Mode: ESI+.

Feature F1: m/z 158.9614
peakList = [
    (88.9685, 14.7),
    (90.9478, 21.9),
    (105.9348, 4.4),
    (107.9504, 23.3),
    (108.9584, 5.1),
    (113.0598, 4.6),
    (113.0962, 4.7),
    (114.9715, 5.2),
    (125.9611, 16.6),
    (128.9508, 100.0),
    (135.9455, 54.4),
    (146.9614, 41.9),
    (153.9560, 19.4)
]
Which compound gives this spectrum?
Likely inorganic or metal-containing ion. Elutes at 30 s.

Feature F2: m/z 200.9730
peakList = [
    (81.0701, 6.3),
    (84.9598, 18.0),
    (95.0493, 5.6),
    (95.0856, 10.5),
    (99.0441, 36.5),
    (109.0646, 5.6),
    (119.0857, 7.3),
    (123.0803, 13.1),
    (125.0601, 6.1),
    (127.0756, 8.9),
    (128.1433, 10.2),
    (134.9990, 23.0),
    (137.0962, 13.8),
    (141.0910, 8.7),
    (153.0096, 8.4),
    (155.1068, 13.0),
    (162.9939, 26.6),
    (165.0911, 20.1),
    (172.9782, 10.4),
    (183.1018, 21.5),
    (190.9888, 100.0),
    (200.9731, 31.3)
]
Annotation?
Likely calcium adduct ion: CaC8H3NO3+. This scan alone may not settle the call. Elutes at 33 s.

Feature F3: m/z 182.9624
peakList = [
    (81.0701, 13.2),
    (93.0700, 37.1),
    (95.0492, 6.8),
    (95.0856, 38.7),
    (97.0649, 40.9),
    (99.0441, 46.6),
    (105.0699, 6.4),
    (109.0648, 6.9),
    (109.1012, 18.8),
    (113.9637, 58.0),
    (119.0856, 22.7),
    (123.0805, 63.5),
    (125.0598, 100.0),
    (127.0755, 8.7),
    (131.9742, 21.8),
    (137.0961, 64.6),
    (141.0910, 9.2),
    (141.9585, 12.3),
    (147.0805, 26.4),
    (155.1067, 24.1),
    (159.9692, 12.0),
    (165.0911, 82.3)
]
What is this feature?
Likely inorganic or metal-containing ion. This scan alone may not settle the call. Elutes at 34 s.

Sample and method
Source given for the study: environmental samples
Mass spectrometer: Q Exactive
Study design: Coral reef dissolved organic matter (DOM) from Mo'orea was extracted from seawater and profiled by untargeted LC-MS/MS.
Material: seawater DOM (PPL extract)
Setting: coral reef, Mo'orea
Method: Q Exactive LC-MS/MS, PPL extract
Study: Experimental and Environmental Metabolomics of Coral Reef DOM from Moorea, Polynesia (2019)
